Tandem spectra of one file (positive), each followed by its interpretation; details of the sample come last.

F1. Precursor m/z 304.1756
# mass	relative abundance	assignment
245.1274	100.0	C14H17N2O2+ loss of CH5N3
217.1321	49.2	C13H17N2O+ loss of C2H5N3O
304.1757	19.8	C15H22N5O2+ precursor
246.1305	16.5
200.1058	14.1	C13H14NO+
175.0853	8.8	C10H11N2O+
120.0788	8.2
98.0586	7.6	C5H8NO+
218.1359	6.2
172.1107	5.5	C12H14N+
287.1494	5.2	C15H19N4O2+ loss of NH3
244.1426	2.9
Identity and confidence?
[M+H]+ of C15H21N5O2; probably N=C(N)NCCCC1NC(=O)C(Cc2ccccc2)NC1=O or a near isomer. Elutes at 205 s.
Candidates for C15H21N5O2 [M+H]+, with the chance of each: N=C(N)NCCCC1NC(=O)C(Cc2ccccc2)NC1=O: 75%; something else: 25%

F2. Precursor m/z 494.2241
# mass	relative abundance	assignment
331.1609	100.0
136.0741	84.2	C8H10NO+
185.0906	75.3	C8H13N2O3+
233.1278	46.8	C13H17N2O2+
234.1083	46.2
157.0965	40.2	C7H13N2O2+
261.1222	36.5	C14H17N2O3+
494.2216	27.0	C22H32N5O8+ precursor
145.0581	22.1
147.0765	16.8
242.1130	16.8
332.1629	14.7
155.0801	12.0	C7H11N2O2+
129.0997	12.0
Annotation?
Tentatively CC(NC(=O)CNC(=O)C(CO)NC(=O)C1CCCN1C(=O)C(N)Cc1ccc(O)cc1)C(=O)O or a related isomer (C22H31N5O8, [M+H]+). Elutes at 206 s.
Candidates for C22H31N5O8 [M+H]+, with the chance of each: CC(NC(=O)CNC(=O)C(CO)NC(=O)C1CCCN1C(=O)C(N)Cc1ccc(O)cc1)C(=O)O: 69%; something else: 31%

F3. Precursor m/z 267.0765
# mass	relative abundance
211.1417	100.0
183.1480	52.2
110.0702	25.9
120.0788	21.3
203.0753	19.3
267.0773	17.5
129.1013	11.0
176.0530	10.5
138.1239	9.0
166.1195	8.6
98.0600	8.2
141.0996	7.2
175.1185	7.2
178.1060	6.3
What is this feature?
The ion is C10H16N2NaO3S+. This ion alone may not settle the call. Much of the strong signal is not assigned to this ion. Elutes at 179 s.

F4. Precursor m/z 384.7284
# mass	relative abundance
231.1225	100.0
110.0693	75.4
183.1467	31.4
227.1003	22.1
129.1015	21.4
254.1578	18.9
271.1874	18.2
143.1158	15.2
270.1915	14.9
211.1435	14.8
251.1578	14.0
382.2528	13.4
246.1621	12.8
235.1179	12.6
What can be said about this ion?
Formula: undetermined. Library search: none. Elutes at 190 s.

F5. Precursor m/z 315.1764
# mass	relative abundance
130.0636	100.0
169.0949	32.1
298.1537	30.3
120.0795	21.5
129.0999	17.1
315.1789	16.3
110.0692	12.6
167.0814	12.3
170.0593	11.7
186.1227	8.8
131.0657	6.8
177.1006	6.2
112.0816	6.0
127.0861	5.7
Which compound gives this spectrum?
Small ions: 130.0636 C9H8N+, 120.0795 C8H10N+. Formula: undetermined. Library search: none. Elutes at 204 s.

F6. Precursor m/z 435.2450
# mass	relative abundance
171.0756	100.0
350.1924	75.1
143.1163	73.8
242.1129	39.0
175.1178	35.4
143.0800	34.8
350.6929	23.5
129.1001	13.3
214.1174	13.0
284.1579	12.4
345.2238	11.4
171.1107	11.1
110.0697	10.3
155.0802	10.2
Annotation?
Small ions: 143.0800 C6H11N2O2+. Formula: undetermined. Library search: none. Elutes at 233 s.

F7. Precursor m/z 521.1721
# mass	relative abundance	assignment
217.0809	100.0	C8H13N2O5+
259.0912	84.7	C10H15N2O6+
245.0752	79.9	C9H13N2O6+
241.0790	75.3	C10H13N2O5+
102.0540	37.8	C4H8NO2+
130.0477	36.8
148.0584	29.5
182.0428	26.5	C8H8NO4+
213.0827	20.3
199.0706	18.4	C8H11N2O4+
260.0958	17.2
374.1166	17.1	C14H20N3O9+
172.0602	16.0	C7H10NO4+
277.1039	15.3
Annotation?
Ion C19H29N4O13+, likely [M+H]+ of C19H28N4O13; structure open. Elutes at 186 s.
Candidates for C19H28N4O13 [M+H]+, with the chance of each: NC(CC(=O)O)C(=O)NC(CCC(=O)O)C(=O)NC(CCC(=O)O)C(=O)NC(CCC(=O)O)C(=O)O (in silico): 9%; NC(CC(=O)O)C(=O)NC(CCC(=O)O)C(=O)NC(CCC(=O)NC(CCC(=O)O)C(=O)O)C(=O)O (in silico): 3%; something else: 88%

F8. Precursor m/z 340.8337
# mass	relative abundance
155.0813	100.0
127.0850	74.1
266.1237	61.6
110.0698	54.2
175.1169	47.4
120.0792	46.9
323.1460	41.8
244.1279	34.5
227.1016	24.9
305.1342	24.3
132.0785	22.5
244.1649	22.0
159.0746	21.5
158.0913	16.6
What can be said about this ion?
Small ions: 120.0792 C8H10N+, 110.0698 C5H8N3+. Formula: undetermined. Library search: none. Elutes at 202 s.

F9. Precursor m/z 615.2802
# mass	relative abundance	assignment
247.1102	100.0
369.1762	20.1
615.2817	16.7	C26H43N6O9S+ precursor
129.1002	16.6
240.1341	15.0
351.1651	11.6
248.1137	11.0
171.0753	10.6	C7H11N2O3+
150.0574	9.0	C5H12NO2S+
209.0906	7.8	C10H13N2O3+
222.1221	7.5	C11H16N3O2+
181.0961	6.8	C9H13N2O2+
155.0795	6.6
244.1283	6.0	C10H18N3O4+
Identity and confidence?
Ion C26H43N6O9S+, likely [M+H]+ of C26H42N6O9S; structure open. Likely class: Polypeptides. Elutes at 225 s.
Candidates for C26H42N6O9S [M+H]+, with the chance of each: CSCCC(NC(=O)C1CCCN1C(=O)C(CCC(=O)O)NC(=O)C(CCCCN)NC(=O)C1CCC(=O)N1)C(=O)O (in silico): 23%; something else: 77%

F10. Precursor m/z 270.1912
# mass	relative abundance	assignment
211.1428	100.0	C11H19N2O2+ loss of CH5N3
183.1477	54.4	C10H19N2O+ loss of C2H5N3O
270.1910	17.9	C12H24N5O2+ precursor
212.1460	14.0
166.1211	12.6	C10H16NO+
98.0585	10.5	C5H8NO+
138.1264	7.8	C9H16N+
184.1502	6.6
253.1642	5.4	C12H21N4O2+ loss of NH3
141.1008	5.1	C7H13N2O+
Best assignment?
Tentatively cyclo(L-Leu-Arg), CC(C)CC1NC(=O)C(CCCNC(=N)N)NC1=O or a related isomer (C12H23N5O2, [M+H]+). Likely class: Carboxylic acids and derivatives. Elutes at 182 s.
Candidates for C12H23N5O2 [M+H]+, with the chance of each: cyclo(L-Leu-Arg), CC(C)CC1NC(=O)C(CCCNC(=N)N)NC1=O: 36%; CCC(C)C1NC(=O)C(CCCNC(=N)N)NC1=O (in silico): 8%; something else: 56%

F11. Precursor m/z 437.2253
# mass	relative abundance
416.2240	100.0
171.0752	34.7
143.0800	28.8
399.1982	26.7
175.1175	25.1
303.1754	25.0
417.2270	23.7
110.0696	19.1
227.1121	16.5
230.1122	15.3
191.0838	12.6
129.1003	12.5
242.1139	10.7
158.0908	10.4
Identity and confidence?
Small ions: 171.0752 C7H11N2O3+, 158.0908 C6H12N3O2+, 143.0800 C6H11N2O2+. Formula: undetermined. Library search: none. Elutes at 209 s.

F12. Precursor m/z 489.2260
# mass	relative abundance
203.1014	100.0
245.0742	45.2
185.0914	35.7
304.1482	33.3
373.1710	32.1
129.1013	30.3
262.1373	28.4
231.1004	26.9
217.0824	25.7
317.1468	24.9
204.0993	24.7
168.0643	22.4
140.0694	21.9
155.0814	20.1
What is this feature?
Formula: undetermined. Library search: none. Elutes at 188 s.

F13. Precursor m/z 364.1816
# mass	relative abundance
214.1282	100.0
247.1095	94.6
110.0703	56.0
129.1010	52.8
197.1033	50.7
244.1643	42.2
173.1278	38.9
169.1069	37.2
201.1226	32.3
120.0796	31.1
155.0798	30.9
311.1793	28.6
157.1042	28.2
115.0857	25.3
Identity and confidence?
Small ions: 120.0796 C8H10N+, 115.0857 C5H11N2O+, 110.0703 C5H8N3+. Formula: undetermined. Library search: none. Elutes at 212 s.

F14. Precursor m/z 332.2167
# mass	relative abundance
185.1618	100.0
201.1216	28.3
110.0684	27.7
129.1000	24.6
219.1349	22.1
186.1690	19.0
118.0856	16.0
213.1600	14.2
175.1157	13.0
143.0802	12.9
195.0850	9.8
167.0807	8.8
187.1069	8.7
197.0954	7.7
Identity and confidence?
Tentative composition C15H30N3O5+. This scan alone may not settle the call. Elutes at 179 s.

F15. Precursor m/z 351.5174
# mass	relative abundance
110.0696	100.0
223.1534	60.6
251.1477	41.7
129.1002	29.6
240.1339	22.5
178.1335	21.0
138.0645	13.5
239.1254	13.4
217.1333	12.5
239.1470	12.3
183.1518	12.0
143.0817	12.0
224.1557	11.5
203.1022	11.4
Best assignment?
Small ions: 138.0645 C6H8N3O+. Formula: undetermined. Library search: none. Elutes at 191 s.

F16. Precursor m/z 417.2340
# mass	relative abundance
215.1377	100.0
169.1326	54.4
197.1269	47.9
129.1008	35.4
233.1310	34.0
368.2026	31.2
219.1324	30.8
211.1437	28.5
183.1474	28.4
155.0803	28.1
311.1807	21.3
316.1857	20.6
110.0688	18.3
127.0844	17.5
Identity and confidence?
Formula: undetermined. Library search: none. Elutes at 227 s.

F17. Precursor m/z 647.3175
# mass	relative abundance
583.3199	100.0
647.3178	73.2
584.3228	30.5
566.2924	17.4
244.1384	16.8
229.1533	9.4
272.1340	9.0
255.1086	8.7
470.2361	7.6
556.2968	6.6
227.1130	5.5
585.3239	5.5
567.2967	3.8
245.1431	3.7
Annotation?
Tentative composition C26H47N8O9S+. Elutes at 202 s.

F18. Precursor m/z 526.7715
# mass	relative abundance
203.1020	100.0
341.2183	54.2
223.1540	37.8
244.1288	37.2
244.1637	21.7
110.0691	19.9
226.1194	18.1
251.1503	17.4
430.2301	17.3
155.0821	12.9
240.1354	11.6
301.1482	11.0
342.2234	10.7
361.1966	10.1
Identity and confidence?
Formula: undetermined. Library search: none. Elutes at 193 s.

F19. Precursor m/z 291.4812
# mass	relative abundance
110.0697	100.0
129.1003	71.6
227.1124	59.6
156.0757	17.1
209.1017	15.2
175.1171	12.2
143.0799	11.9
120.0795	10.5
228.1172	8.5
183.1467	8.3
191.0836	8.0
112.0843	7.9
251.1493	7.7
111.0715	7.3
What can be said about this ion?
Formula: undetermined. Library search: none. Elutes at 208 s.

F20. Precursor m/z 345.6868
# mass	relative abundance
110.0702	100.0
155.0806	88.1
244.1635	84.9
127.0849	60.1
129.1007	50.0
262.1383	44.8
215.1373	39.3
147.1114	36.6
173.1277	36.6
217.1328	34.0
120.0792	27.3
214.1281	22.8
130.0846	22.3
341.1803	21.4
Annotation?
Small ions: 120.0792 C8H10N+, 110.0702 C5H8N3+. Formula: undetermined. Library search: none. Elutes at 199 s.

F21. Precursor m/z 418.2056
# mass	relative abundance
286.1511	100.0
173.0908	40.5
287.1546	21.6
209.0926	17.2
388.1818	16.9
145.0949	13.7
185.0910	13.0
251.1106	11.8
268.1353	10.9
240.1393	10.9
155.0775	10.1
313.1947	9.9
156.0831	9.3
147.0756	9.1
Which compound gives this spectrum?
Formula: undetermined. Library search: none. Elutes at 189 s.

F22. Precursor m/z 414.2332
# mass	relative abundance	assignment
155.0803	100.0	C7H11N2O2+
147.0751	47.8	C5H11N2O3+
130.0482	25.9	C5H8NO3+
127.0854	21.8	C6H11N2O+
268.1626	17.7	C13H22N3O3+
244.1286	17.4
286.1498	17.1	C11H20N5O4+
143.1179	12.1	C7H15N2O+
260.1599	11.4
414.2332	9.5	C18H32N5O6+ precursor
156.0832	8.4
240.1702	6.5
143.0801	5.2	C6H11N2O2+
209.0884	5.2
What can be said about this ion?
Tentatively CC(C)CC(NC(=O)CNC(=O)C1CCCN1)C(=O)NC(CCC(N)=O)C(=O)O or a related isomer (C18H31N5O6, [M+H]+). Elutes at 192 s.
Candidates for C18H31N5O6 [M+H]+, with the chance of each: CC(C)CC(NC(=O)CNC(=O)C1CCCN1)C(=O)NC(CCC(N)=O)C(=O)O: 19%; CCC(C)C(NC(=O)CNC(=O)C1CCCN1)C(=O)NC(CCC(N)=O)C(=O)O (in silico): 5%; something else: 76%

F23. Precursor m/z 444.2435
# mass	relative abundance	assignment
169.1320	100.0	C9H17N2O+
227.1013	65.8	C10H15N2O4+
197.1272	50.8	C10H17N2O2+
244.1283	30.1	C10H18N3O4+
170.1350	29.4
228.1040	23.6
116.0689	22.9	C5H10NO2+
171.0754	21.0	C7H11N2O3+
198.1299	16.7
326.1700	14.0
155.0806	14.0	C7H11N2O2+
147.0755	12.0	C5H11N2O3+
127.0848	12.0	C6H11N2O+
129.1004	11.6
Which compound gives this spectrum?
Ion C19H34N5O7+, likely [M+H]+ of C19H33N5O7; structure open. Elutes at 213 s.

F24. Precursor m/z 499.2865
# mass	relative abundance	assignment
244.1280	100.0	C10H18N3O4+
301.1502	50.7
155.0801	36.4	C7H11N2O2+
127.0855	28.1	C6H11N2O+
147.0753	27.3	C5H11N2O3+
171.1476	15.2	C9H19N2O+
199.1427	11.3	C10H19N2O2+
245.1304	10.5
227.1044	9.8	C15H15O2+
302.1508	9.6
130.0473	9.3
284.1201	8.0
171.0737	6.0
129.1002	5.8
What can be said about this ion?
Ion C22H39N6O7+, likely [M+H]+ of C22H38N6O7; structure open. Likely class: Polypeptides. Elutes at 186 s.
Candidates for C22H38N6O7 [M+H]+, with the chance of each: CC(C)C(N)C(=O)NC(C(=O)NCC(=O)N1CCCC1C(=O)NC(CCC(N)=O)C(=O)O)C(C)C (in silico): 17%; something else: 83%

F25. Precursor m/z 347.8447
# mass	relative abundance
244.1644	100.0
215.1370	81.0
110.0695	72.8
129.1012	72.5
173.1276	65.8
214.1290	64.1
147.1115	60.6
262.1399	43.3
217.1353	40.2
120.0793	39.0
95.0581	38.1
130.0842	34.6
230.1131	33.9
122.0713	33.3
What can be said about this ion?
Small ions: 147.1115 C6H15N2O2+, 120.0793 C8H10N+. Formula: undetermined. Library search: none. Elutes at 197 s.

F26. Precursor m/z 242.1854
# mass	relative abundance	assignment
225.1593	100.0	C12H21N2O2+ loss of NH3
141.1008	92.6	C7H13N2O+
197.1629	54.4	C11H21N2O+ loss of CH3NO
181.0954	52.1
113.1054	44.9
152.1416	37.9	C10H18N+ loss of C2H6N2O2
226.1623	15.2
112.0751	12.8	C6H10NO+
142.1036	12.6
120.0783	10.8
242.1871	10.3	C12H24N3O2+ precursor
125.0686	10.1
113.0341	8.6	C4H5N2O2+
170.1049	7.4
Annotation?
Ion C12H24N3O2+, likely [M+H]+ of C12H23N3O2; structure open. Elutes at 188 s.
Candidates for C12H23N3O2 [M+H]+, with the chance of each: 3-(4-aminobutyl)-6-(2-methylpropyl)piperazine-2,5-dione, CC(C)CC1NC(=O)C(CCCCN)NC1=O: 25%; 3-(4-aminobutyl)-6-[(2S)-butan-2-yl]piperazine-2,5-dione, CCC(C)C1NC(=O)C(CCCCN)NC1=O (in silico): 6%; something else: 69%

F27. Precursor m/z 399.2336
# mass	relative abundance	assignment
399.2342	100.0	C17H31N6O5+ precursor
197.1275	90.4	C10H17N2O2+
158.0915	51.3	C6H12N3O2+
244.1282	47.3	C10H18N3O4+
110.0697	42.5	C5H8N3+
175.1176	40.6	C6H15N4O2+
155.0806	29.3	C7H11N2O2+
129.1008	25.6	C6H13N2O+
120.0792	25.3	C8H10N+
116.0691	25.2	C5H10NO2+
171.0754	25.0	C7H11N2O3+
127.0841	24.0
187.1045	17.0
141.0647	14.1	C6H9N2O2+
Annotation?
Tentatively Pyroglutamylisoleucylarginine, CCC(C)C(NC(=O)C1CCC(=O)N1)C(=O)NC(CCCN=C(N)N)C(=O)O or a related isomer (C17H30N6O5, [M+H]+). Elutes at 207 s.

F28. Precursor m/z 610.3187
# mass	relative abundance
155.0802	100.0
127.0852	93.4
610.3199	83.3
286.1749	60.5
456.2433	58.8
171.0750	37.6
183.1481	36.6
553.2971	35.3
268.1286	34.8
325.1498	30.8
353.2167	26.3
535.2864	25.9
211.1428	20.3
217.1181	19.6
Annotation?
Precursor loses C2H5NO2 to 535.2864. Small ions: 171.0750 C7H11N2O3+. Formula: undetermined. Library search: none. Elutes at 230 s.

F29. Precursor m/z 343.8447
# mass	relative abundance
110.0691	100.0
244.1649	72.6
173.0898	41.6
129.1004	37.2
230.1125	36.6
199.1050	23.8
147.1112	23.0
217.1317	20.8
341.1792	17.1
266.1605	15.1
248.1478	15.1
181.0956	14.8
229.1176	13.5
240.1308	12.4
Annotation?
Formula: undetermined. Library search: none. Elutes at 180 s.

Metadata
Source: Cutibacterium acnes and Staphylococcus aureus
Mass spectrometer: maXis
This injection: treatment: coculture; method: C18 reversed phase, ESI positive, maXis Q-TOF; setting: anaerobic culture; strain: KPA171202 and JE2; material: culture supernatant XAD16 extract; medium: BHI liquid medium
Dataset: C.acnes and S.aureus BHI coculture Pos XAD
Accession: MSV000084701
